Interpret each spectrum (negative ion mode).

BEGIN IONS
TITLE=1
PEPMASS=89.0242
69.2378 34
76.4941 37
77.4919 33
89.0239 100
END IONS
Ion formula C3H5O3-; adduct and structure open. A better scan would help confirm this. Some main peaks are unassigned, so the spectrum may be mixed. RT 8.6 min. CE 35.

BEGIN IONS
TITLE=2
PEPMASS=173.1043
51.8083 7
51.8464 7
53.4440 8
53.9733 7
54.3064 7
56.3705 7
64.2441 7
66.1646 7
66.7945 9
67.1843 7
69.8096 7
86.6599 8
93.7905 8
98.7965 6
116.5375 7
121.6128 7
131.0822 100 C5H11N2O2-
154.9466 12
END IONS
C6H13N4O2-; most likely C6H14N4O2 as [M-H]-. No structure assigned. A better scan would help confirm this. RT 8.6 min. CE 35.
Chance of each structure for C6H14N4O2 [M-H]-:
Arginine, NC(N)=NCCCC(N)C(=O)O: 0.14
other: 0.86

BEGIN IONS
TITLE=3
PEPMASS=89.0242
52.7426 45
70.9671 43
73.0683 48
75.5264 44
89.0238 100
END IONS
Ion formula C3H5O3-; adduct and structure open. A better scan would help confirm this. Some main peaks are unassigned, so the spectrum may be mixed. RT 8.7 min. CE 35.

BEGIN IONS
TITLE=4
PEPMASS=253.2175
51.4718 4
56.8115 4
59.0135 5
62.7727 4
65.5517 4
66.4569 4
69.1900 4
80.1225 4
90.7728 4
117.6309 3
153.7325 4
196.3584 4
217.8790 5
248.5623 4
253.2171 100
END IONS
Best ion formula, uncertain: C16H29O2-. A better scan would help confirm this. RT 8.6 min. CE 35.

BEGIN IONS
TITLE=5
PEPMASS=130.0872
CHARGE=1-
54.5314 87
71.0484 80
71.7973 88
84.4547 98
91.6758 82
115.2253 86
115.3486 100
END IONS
Ion formula C6H12NO2-; adduct and structure open. A better scan would help confirm this. Some main peaks are unassigned, so the spectrum may be mixed. RT 8.7 min. CE 35.

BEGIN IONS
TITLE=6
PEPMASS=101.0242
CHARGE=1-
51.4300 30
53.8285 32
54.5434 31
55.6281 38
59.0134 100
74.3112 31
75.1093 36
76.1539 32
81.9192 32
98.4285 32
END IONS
Best ion formula, uncertain: C4H5O3-. Some main peaks are unassigned, so the spectrum may be mixed. RT 8.6 min. CE 35.

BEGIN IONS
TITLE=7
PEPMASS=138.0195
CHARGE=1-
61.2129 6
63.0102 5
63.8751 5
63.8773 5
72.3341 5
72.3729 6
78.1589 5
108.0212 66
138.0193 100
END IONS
Ion formula C6H4NO3-; adduct and structure open. A better scan would help confirm this. RT 8.6 min. CE 35.

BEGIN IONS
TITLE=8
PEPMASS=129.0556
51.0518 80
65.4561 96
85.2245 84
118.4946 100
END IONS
Best ion formula, uncertain: C6H9O3-. A better scan would help confirm this. Some main peaks are unassigned, so the spectrum may be mixed. RT 8.7 min. CE 35.

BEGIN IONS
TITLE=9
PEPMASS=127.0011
51.5248 8
59.0135 100 C2H3O2-
59.4495 9
63.2887 8
70.8325 8
72.1766 9
77.7617 10
86.3982 10
99.0224 8
115.1084 10
END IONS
Best ion formula, uncertain: C3H4NaO4-. This ion alone may not settle the call. RT 8.7 min. CE 35.

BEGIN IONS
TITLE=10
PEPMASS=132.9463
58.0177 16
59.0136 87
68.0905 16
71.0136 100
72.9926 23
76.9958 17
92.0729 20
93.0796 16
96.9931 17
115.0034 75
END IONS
Unknown. RT 8.7 min. CE 35.

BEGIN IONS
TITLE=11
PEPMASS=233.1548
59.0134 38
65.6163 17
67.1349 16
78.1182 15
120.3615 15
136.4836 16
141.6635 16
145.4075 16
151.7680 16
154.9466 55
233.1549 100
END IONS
Ion formula C15H21O2-; adduct and structure open. A better scan would help confirm this. Some main peaks are unassigned, so the spectrum may be mixed. RT 8.7 min. CE 35.

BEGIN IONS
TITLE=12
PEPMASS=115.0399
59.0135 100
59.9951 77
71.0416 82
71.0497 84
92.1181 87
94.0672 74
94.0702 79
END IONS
Best ion formula, uncertain: C5H7O3-. Some main peaks are unassigned, so the spectrum may be mixed. The spectrum may be mixed. RT 8.6 min. CE 35.

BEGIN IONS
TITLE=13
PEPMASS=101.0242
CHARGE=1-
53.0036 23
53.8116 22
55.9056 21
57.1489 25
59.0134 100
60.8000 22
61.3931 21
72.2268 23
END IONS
Ion formula C4H5O3-; adduct and structure open. A better scan would help confirm this. Some main peaks are unassigned, so the spectrum may be mixed. RT 8.7 min. CE 35.

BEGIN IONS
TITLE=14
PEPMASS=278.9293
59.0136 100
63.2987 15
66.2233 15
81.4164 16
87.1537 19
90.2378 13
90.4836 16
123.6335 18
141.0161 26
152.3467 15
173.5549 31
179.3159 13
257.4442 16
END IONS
Probably not a sample metabolite as such: salt cluster ion, C4H6O8ClNaK-. RT 8.6 min. CE 35.

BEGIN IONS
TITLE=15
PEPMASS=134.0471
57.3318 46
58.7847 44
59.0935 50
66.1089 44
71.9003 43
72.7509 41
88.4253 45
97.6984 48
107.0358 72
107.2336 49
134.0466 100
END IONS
Ion formula C5H4N5-; adduct and structure open. A better scan would help confirm this. Some main peaks are unassigned, so the spectrum may be mixed. RT 8.6 min. CE 35.

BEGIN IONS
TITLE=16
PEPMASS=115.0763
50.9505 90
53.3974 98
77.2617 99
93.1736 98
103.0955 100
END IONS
Best ion formula, uncertain: C6H11O2-. A better scan would help confirm this. Some main peaks are unassigned, so the spectrum may be mixed. The spectrum may be mixed. RT 8.7 min. CE 35.

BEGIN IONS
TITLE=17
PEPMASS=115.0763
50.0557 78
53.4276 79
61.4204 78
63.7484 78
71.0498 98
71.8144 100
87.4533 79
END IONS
Ion formula C6H11O2-; adduct and structure open. A better scan would help confirm this. Some main peaks are unassigned, so the spectrum may be mixed. The spectrum may be mixed. RT 8.6 min. CE 35.

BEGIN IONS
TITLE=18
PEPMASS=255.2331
59.0135 90 C2H3O2-
116.9719 4
156.9907 4
255.2327 100 C16H31O2- precursor
END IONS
C16H31O2-; most likely C16H32O2 as [M-H]-. No structure assigned. A better scan would help confirm this. RT 8.7 min. CE 35.
Chance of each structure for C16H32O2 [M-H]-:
Tetradecyl acetate, CCCCCCCCCCCCCCOC(C)=O: 0.14
tetradecan-2-yl acetate, CCCCCCCCCCCCC(C)OC(C)=O: 0.05
tetradecan-6-yl acetate, CCCCCCCCC(CCCCC)OC(C)=O: 0.03
tetradecan-7-yl acetate, CCCCCCCC(CCCCCC)OC(C)=O: 0.03
other: 0.75

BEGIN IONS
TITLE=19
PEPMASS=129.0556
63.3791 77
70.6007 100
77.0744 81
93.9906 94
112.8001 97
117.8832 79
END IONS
Ion formula C6H9O3-; adduct and structure open. A better scan would help confirm this. Some main peaks are unassigned, so the spectrum may be mixed. RT 8.6 min. CE 35.

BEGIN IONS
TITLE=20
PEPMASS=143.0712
59.0135 100 C2H3O2-
80.9164 4
END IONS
C7H11O3-; most likely C7H12O3 as [M-H]-. No structure assigned. The spectrum may be mixed. RT 8.6 min. CE 35.

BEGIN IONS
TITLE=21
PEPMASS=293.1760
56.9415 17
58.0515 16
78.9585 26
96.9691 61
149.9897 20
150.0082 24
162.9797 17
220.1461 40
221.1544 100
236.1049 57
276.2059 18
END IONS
Ion formula C17H25O4-; adduct and structure open. A better scan would help confirm this. Some main peaks are unassigned, so the spectrum may be mixed. RT 8.7 min. CE 35.

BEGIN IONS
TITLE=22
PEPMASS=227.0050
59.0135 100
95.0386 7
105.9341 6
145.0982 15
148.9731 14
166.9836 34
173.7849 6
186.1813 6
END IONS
Tentative formulas, best first: C6H11O5S2-, score 0.17. Mass differences fit C2H4O2 to 166.9836. The spectrum may be mixed. RT 8.6 min. CE 35.

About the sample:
Organism: Vibrio cholerae
Acquired on: Thermo Fusion Orbitrap
Material: bacterial cells
Method: hilic neg
Strain: N16961 background
Sample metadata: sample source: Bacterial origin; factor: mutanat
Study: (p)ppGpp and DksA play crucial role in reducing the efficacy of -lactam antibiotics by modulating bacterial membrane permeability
